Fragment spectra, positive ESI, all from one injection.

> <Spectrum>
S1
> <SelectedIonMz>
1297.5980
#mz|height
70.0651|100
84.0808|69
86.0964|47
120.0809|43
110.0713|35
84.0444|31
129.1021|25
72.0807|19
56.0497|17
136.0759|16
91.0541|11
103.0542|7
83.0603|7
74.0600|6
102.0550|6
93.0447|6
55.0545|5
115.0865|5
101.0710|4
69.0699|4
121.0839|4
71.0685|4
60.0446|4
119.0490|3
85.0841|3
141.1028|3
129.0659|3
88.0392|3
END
By mass alone: 129.1021 C6H13N2O+, 110.0713 C5H8N3+, 103.0542 C8H7+, 102.0550 C4H8NO2+, 93.0447 C5H5N2+, 91.0541 C7H7+, 86.0964 C5H12N+, 84.0808 C5H10N+, 84.0444 C4H6NO+, 83.0603 C4H7N2+, 74.0600 C3H8NO+, 72.0807 C4H10N+, 70.0651 C4H8N+, 56.0497 C3H6N+, 55.0545 C4H7+. Commonly read as 110.0713 (histidine immonium), 86.0964 (leucine or isoleucine immonium), 84.0808 (lysine or pipecolate immonium), though other structures fit. Eluted at 296 s.

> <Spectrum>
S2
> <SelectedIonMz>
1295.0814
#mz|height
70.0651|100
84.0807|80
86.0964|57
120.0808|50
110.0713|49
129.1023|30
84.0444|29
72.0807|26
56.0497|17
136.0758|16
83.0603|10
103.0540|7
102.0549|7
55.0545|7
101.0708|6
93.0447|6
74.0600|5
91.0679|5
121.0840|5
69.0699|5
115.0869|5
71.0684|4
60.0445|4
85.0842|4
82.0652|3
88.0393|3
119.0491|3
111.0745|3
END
By mass alone: 129.1023 C6H13N2O+, 110.0713 C5H8N3+, 103.0540 C8H7+, 102.0549 C4H8NO2+, 101.0708 C4H9N2O+, 93.0447 C5H5N2+, 86.0964 C5H12N+, 84.0807 C5H10N+, 84.0444 C4H6NO+, 83.0603 C4H7N2+, 74.0600 C3H8NO+, 72.0807 C4H10N+, 70.0651 C4H8N+, 56.0497 C3H6N+, 55.0545 C4H7+. Commonly read as 110.0713 (histidine immonium), 86.0964 (leucine or isoleucine immonium), 84.0807 (lysine or pipecolate immonium), though other structures fit. Eluted at 293 s.

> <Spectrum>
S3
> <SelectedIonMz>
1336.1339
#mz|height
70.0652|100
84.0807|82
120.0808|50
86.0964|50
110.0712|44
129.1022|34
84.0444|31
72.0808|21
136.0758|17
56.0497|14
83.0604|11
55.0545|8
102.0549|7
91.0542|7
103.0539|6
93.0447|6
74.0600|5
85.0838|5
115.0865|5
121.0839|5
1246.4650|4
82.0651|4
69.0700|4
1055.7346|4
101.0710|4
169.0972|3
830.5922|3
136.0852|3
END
By mass alone: 129.1022 C6H13N2O+, 110.0712 C5H8N3+, 103.0539 C8H7+, 102.0549 C4H8NO2+, 93.0447 C5H5N2+, 91.0542 C7H7+, 86.0964 C5H12N+, 84.0807 C5H10N+, 84.0444 C4H6NO+, 83.0604 C4H7N2+, 74.0600 C3H8NO+, 72.0808 C4H10N+, 70.0652 C4H8N+, 56.0497 C3H6N+, 55.0545 C4H7+. Commonly read as 110.0712 (histidine immonium), 86.0964 (leucine or isoleucine immonium), 84.0807 (lysine or pipecolate immonium), though other structures fit. Eluted at 298 s.

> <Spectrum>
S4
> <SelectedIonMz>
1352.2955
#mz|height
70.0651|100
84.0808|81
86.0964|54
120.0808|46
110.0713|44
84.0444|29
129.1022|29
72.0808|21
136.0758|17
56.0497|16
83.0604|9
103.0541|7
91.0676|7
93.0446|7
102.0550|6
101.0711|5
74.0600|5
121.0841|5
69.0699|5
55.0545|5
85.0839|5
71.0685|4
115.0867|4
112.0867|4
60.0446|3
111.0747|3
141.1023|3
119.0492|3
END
By mass alone: 129.1022 C6H13N2O+, 110.0713 C5H8N3+, 103.0541 C8H7+, 102.0550 C4H8NO2+, 101.0711 C4H9N2O+, 93.0446 C5H5N2+, 86.0964 C5H12N+, 84.0808 C5H10N+, 84.0444 C4H6NO+, 83.0604 C4H7N2+, 74.0600 C3H8NO+, 72.0808 C4H10N+, 70.0651 C4H8N+, 56.0497 C3H6N+. Commonly read as 110.0713 (histidine immonium), 86.0964 (leucine or isoleucine immonium), 84.0808 (lysine or pipecolate immonium), though other structures fit. Eluted at 297 s.

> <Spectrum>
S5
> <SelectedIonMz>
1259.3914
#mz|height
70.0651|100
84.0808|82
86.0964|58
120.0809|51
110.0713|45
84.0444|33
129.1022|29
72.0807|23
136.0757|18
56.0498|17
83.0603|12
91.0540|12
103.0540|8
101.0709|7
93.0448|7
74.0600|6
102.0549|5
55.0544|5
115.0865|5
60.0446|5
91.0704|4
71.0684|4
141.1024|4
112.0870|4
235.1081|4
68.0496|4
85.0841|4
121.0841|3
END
By mass alone: 129.1022 C6H13N2O+, 110.0713 C5H8N3+, 103.0540 C8H7+, 102.0549 C4H8NO2+, 101.0709 C4H9N2O+, 93.0448 C5H5N2+, 91.0540 C7H7+, 86.0964 C5H12N+, 84.0808 C5H10N+, 84.0444 C4H6NO+, 83.0603 C4H7N2+, 74.0600 C3H8NO+, 72.0807 C4H10N+, 70.0651 C4H8N+, 56.0498 C3H6N+, 55.0544 C4H7+. Commonly read as 110.0713 (histidine immonium), 86.0964 (leucine or isoleucine immonium), 84.0808 (lysine or pipecolate immonium), though other structures fit. Eluted at 295 s.

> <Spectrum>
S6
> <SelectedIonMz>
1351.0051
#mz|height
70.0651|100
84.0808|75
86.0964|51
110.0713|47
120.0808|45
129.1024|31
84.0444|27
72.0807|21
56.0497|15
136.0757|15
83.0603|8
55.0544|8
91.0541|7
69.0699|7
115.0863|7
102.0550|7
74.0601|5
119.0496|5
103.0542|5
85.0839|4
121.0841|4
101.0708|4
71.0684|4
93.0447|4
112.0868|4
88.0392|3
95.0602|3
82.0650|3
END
By mass alone: 129.1024 C6H13N2O+, 115.0863 C5H11N2O+, 110.0713 C5H8N3+, 103.0542 C8H7+, 102.0550 C4H8NO2+, 91.0541 C7H7+, 86.0964 C5H12N+, 84.0808 C5H10N+, 84.0444 C4H6NO+, 83.0603 C4H7N2+, 74.0601 C3H8NO+, 72.0807 C4H10N+, 70.0651 C4H8N+, 69.0699 C5H9+, 56.0497 C3H6N+, 55.0544 C4H7+. Commonly read as 110.0713 (histidine immonium), 86.0964 (leucine or isoleucine immonium), 84.0808 (lysine or pipecolate immonium), though other structures fit. Eluted at 298 s.

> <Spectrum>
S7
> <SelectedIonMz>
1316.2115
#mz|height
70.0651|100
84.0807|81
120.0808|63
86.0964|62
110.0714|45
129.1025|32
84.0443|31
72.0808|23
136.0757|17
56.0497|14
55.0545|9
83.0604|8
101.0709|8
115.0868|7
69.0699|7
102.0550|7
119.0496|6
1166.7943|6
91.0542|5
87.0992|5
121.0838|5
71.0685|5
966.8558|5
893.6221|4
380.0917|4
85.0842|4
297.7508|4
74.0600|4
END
By mass alone: 129.1025 C6H13N2O+, 115.0868 C5H11N2O+, 110.0714 C5H8N3+, 102.0550 C4H8NO2+, 101.0709 C4H9N2O+, 91.0542 C7H7+, 86.0964 C5H12N+, 84.0807 C5H10N+, 84.0443 C4H6NO+, 83.0604 C4H7N2+, 72.0808 C4H10N+, 70.0651 C4H8N+, 69.0699 C5H9+, 56.0497 C3H6N+, 55.0545 C4H7+. Commonly read as 110.0714 (histidine immonium), 86.0964 (leucine or isoleucine immonium), 84.0807 (lysine or pipecolate immonium), though other structures fit. Eluted at 295 s.

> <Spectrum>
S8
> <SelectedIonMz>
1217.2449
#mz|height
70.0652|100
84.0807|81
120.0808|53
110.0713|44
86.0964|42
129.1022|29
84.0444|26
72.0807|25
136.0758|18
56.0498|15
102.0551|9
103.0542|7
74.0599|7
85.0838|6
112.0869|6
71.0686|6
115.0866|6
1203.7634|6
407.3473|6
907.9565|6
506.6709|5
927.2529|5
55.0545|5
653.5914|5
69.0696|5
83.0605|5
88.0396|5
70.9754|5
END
By mass alone: 129.1022 C6H13N2O+, 115.0866 C5H11N2O+, 112.0869 C5H10N3+, 110.0713 C5H8N3+, 103.0542 C8H7+, 102.0551 C4H8NO2+, 88.0396 C3H6NO2+, 86.0964 C5H12N+, 84.0807 C5H10N+, 84.0444 C4H6NO+, 83.0605 C4H7N2+, 74.0599 C3H8NO+, 72.0807 C4H10N+, 70.0652 C4H8N+, 69.0696 C5H9+, 56.0498 C3H6N+, 55.0545 C4H7+. Commonly read as 110.0713 (histidine immonium), 86.0964 (leucine or isoleucine immonium), 84.0807 (lysine or pipecolate immonium), though other structures fit. Eluted at 298 s.

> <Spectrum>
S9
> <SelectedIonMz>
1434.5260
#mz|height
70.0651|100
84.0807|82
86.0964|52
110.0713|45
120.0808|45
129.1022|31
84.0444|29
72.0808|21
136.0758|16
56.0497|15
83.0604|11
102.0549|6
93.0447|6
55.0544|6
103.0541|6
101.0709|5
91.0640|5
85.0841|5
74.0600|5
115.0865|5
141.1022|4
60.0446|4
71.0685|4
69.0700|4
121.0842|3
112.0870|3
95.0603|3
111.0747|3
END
By mass alone: 129.1022 C6H13N2O+, 110.0713 C5H8N3+, 103.0541 C8H7+, 102.0549 C4H8NO2+, 101.0709 C4H9N2O+, 93.0447 C5H5N2+, 86.0964 C5H12N+, 84.0807 C5H10N+, 84.0444 C4H6NO+, 83.0604 C4H7N2+, 72.0808 C4H10N+, 70.0651 C4H8N+, 56.0497 C3H6N+, 55.0544 C4H7+. Commonly read as 110.0713 (histidine immonium), 86.0964 (leucine or isoleucine immonium), 84.0807 (lysine or pipecolate immonium), though other structures fit. Eluted at 293 s.

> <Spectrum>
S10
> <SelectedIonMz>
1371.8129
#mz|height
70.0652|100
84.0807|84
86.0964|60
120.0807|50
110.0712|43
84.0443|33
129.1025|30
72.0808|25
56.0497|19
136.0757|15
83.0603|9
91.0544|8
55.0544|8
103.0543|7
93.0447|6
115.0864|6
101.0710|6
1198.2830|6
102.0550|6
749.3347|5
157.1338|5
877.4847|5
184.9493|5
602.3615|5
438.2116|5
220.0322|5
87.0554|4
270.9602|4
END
By mass alone: 157.1338 C8H17N2O+, 129.1025 C6H13N2O+, 115.0864 C5H11N2O+, 110.0712 C5H8N3+, 103.0543 C8H7+, 102.0550 C4H8NO2+, 101.0710 C4H9N2O+, 93.0447 C5H5N2+, 91.0544 C7H7+, 86.0964 C5H12N+, 84.0807 C5H10N+, 84.0443 C4H6NO+, 83.0603 C4H7N2+, 72.0808 C4H10N+, 70.0652 C4H8N+, 56.0497 C3H6N+, 55.0544 C4H7+. Commonly read as 110.0712 (histidine immonium), 86.0964 (leucine or isoleucine immonium), 84.0807 (lysine or pipecolate immonium), though other structures fit. Eluted at 297 s.

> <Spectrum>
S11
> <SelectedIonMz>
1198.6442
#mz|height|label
70.0651|100|C4H8N+
84.0808|74|C5H10N+
120.0808|51|
86.0964|51|C5H12N+
110.0713|39|C5H8N3+
84.0444|31|C4H6NO+
129.1023|27|C6H13N2O+
72.0808|22|C4H10N+
56.0497|17|C3H6N+
136.0758|15|
83.0604|10|C4H7N2+
103.0542|9|C8H7+
55.0545|7|C4H7+
74.0600|6|C3H8NO+
102.0549|6|C4H8NO2+
101.0710|6|C4H9N2O+
93.0447|5|C5H5N2+
91.0674|5|
69.0700|5|C5H9+
115.0868|5|C5H11N2O+
121.0842|5|
60.0446|4|C2H6NO+
85.0840|4|
88.0392|4|C3H6NO2+
71.0685|3|
119.0493|3|
87.0998|3|
112.0866|3|
END
Tentative composition C56H88N13O16+. This ion alone may not settle the call. (p = 0.73). Eluted at 294 s.

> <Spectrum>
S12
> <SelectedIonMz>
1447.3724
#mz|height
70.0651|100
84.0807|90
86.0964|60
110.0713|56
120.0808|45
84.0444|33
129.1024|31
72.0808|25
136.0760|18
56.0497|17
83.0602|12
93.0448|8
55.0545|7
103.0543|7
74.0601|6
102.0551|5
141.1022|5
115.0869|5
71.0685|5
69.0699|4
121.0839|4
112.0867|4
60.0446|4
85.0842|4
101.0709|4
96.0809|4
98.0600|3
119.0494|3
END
By mass alone: 129.1024 C6H13N2O+, 110.0713 C5H8N3+, 103.0543 C8H7+, 93.0448 C5H5N2+, 86.0964 C5H12N+, 84.0807 C5H10N+, 84.0444 C4H6NO+, 83.0602 C4H7N2+, 74.0601 C3H8NO+, 72.0808 C4H10N+, 70.0651 C4H8N+, 56.0497 C3H6N+, 55.0545 C4H7+. Commonly read as 110.0713 (histidine immonium), 86.0964 (leucine or isoleucine immonium), 84.0807 (lysine or pipecolate immonium), though other structures fit. Eluted at 297 s.

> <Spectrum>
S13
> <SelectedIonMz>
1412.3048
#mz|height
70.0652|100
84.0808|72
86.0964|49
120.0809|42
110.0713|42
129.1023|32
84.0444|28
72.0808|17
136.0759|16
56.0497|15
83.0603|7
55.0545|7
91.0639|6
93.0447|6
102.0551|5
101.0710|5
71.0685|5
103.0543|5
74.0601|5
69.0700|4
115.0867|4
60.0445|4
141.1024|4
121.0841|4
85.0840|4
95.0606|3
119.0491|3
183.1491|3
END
By mass alone: 129.1023 C6H13N2O+, 110.0713 C5H8N3+, 102.0551 C4H8NO2+, 101.0710 C4H9N2O+, 93.0447 C5H5N2+, 86.0964 C5H12N+, 84.0808 C5H10N+, 84.0444 C4H6NO+, 83.0603 C4H7N2+, 72.0808 C4H10N+, 70.0652 C4H8N+, 56.0497 C3H6N+, 55.0545 C4H7+. Commonly read as 110.0713 (histidine immonium), 86.0964 (leucine or isoleucine immonium), 84.0808 (lysine or pipecolate immonium), though other structures fit. Eluted at 296 s.

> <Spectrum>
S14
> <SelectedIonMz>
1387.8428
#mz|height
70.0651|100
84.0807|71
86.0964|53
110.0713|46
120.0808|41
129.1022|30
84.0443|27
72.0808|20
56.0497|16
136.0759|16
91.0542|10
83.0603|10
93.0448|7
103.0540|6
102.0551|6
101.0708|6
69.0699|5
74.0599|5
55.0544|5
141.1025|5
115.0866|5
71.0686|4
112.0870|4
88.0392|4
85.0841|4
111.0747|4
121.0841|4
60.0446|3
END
By mass alone: 129.1022 C6H13N2O+, 110.0713 C5H8N3+, 103.0540 C8H7+, 102.0551 C4H8NO2+, 101.0708 C4H9N2O+, 93.0448 C5H5N2+, 91.0542 C7H7+, 86.0964 C5H12N+, 84.0807 C5H10N+, 84.0443 C4H6NO+, 83.0603 C4H7N2+, 72.0808 C4H10N+, 70.0651 C4H8N+, 69.0699 C5H9+, 56.0497 C3H6N+. Commonly read as 110.0713 (histidine immonium), 86.0964 (leucine or isoleucine immonium), 84.0807 (lysine or pipecolate immonium), though other structures fit. Eluted at 297 s.

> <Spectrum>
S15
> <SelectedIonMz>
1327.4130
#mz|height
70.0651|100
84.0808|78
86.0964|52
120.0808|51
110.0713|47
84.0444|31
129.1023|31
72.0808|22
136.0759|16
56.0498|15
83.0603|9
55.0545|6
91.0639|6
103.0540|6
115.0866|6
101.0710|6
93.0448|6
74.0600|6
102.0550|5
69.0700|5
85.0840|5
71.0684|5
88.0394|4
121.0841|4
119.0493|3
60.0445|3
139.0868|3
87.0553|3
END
By mass alone: 129.1023 C6H13N2O+, 115.0866 C5H11N2O+, 110.0713 C5H8N3+, 103.0540 C8H7+, 102.0550 C4H8NO2+, 101.0710 C4H9N2O+, 93.0448 C5H5N2+, 86.0964 C5H12N+, 84.0808 C5H10N+, 84.0444 C4H6NO+, 83.0603 C4H7N2+, 74.0600 C3H8NO+, 72.0808 C4H10N+, 70.0651 C4H8N+, 69.0700 C5H9+, 56.0498 C3H6N+, 55.0545 C4H7+. Commonly read as 110.0713 (histidine immonium), 86.0964 (leucine or isoleucine immonium), 84.0808 (lysine or pipecolate immonium), though other structures fit. Eluted at 296 s.

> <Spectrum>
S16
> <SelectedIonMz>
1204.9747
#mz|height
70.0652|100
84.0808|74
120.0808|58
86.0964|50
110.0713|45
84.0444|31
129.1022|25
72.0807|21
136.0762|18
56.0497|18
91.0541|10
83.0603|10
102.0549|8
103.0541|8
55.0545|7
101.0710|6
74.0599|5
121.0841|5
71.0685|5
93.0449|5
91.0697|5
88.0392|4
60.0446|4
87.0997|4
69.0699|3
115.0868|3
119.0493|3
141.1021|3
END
By mass alone: 129.1022 C6H13N2O+, 110.0713 C5H8N3+, 103.0541 C8H7+, 102.0549 C4H8NO2+, 101.0710 C4H9N2O+, 91.0541 C7H7+, 86.0964 C5H12N+, 84.0808 C5H10N+, 84.0444 C4H6NO+, 83.0603 C4H7N2+, 74.0599 C3H8NO+, 72.0807 C4H10N+, 70.0652 C4H8N+, 56.0497 C3H6N+, 55.0545 C4H7+. Commonly read as 110.0713 (histidine immonium), 86.0964 (leucine or isoleucine immonium), 84.0808 (lysine or pipecolate immonium), though other structures fit. Eluted at 297 s.

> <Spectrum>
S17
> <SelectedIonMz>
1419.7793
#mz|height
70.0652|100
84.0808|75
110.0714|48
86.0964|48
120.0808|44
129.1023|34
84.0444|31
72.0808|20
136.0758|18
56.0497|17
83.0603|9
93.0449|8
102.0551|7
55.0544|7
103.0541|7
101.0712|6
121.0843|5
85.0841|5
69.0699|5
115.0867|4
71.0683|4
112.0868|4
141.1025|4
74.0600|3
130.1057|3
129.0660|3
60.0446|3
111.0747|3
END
By mass alone: 129.1023 C6H13N2O+, 110.0714 C5H8N3+, 103.0541 C8H7+, 102.0551 C4H8NO2+, 101.0712 C4H9N2O+, 93.0449 C5H5N2+, 86.0964 C5H12N+, 84.0808 C5H10N+, 84.0444 C4H6NO+, 83.0603 C4H7N2+, 72.0808 C4H10N+, 70.0652 C4H8N+, 56.0497 C3H6N+, 55.0544 C4H7+. Commonly read as 110.0714 (histidine immonium), 86.0964 (leucine or isoleucine immonium), 84.0808 (lysine or pipecolate immonium), though other structures fit. Eluted at 296 s.

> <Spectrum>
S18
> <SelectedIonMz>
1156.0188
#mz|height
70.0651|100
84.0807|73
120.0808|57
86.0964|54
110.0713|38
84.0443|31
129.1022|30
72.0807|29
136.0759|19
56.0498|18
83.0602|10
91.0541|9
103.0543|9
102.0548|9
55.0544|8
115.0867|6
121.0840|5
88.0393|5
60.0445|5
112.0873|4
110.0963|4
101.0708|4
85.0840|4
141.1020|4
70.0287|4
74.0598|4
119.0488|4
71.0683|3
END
By mass alone: 129.1022 C6H13N2O+, 115.0867 C5H11N2O+, 110.0713 C5H8N3+, 103.0543 C8H7+, 102.0548 C4H8NO2+, 91.0541 C7H7+, 88.0393 C3H6NO2+, 86.0964 C5H12N+, 84.0807 C5H10N+, 84.0443 C4H6NO+, 83.0602 C4H7N2+, 72.0807 C4H10N+, 70.0651 C4H8N+, 56.0498 C3H6N+, 55.0544 C4H7+. Commonly read as 110.0713 (histidine immonium), 86.0964 (leucine or isoleucine immonium), 84.0807 (lysine or pipecolate immonium), though other structures fit. Eluted at 297 s.

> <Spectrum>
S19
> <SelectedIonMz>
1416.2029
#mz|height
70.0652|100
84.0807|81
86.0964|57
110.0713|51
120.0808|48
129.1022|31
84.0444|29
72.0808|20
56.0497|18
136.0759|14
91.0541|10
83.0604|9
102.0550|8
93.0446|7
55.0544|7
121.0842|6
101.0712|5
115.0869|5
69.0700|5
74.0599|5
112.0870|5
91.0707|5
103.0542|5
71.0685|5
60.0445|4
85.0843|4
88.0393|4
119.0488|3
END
By mass alone: 129.1022 C6H13N2O+, 115.0869 C5H11N2O+, 110.0713 C5H8N3+, 102.0550 C4H8NO2+, 101.0712 C4H9N2O+, 93.0446 C5H5N2+, 91.0541 C7H7+, 86.0964 C5H12N+, 84.0807 C5H10N+, 84.0444 C4H6NO+, 83.0604 C4H7N2+, 74.0599 C3H8NO+, 72.0808 C4H10N+, 70.0652 C4H8N+, 69.0700 C5H9+, 56.0497 C3H6N+, 55.0544 C4H7+. Commonly read as 110.0713 (histidine immonium), 86.0964 (leucine or isoleucine immonium), 84.0807 (lysine or pipecolate immonium), though other structures fit. Eluted at 296 s.

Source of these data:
Species: Mus musculus
Mass spectrometer: Q Exactive
Extract: 70% methanol
Material: blood serum
Study: BAAT knockout mouse metabolome
Keywords: Mouse, bile acid, BAAT
